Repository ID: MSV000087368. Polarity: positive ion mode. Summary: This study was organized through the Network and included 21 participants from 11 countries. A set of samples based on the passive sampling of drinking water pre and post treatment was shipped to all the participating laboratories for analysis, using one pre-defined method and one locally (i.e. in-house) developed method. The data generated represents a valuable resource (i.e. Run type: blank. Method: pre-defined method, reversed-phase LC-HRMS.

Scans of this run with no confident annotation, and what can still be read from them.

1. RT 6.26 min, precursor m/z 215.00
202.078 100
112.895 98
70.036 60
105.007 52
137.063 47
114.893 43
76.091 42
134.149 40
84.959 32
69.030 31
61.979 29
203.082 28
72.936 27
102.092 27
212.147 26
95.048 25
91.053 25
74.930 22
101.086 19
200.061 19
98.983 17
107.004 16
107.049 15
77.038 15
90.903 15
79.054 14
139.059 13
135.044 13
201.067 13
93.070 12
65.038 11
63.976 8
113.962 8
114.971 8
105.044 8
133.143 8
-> By mass alone: 107.049 C7H7O+, 65.038 C5H5+.

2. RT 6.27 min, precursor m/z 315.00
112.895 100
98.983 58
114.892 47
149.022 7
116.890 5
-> Likely inorganic or metal-containing ion. Estimated probability 0.80.

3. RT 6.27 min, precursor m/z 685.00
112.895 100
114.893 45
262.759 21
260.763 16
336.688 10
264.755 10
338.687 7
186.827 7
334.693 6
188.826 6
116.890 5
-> Likely inorganic or metal-containing ion. Estimated probability 0.80.
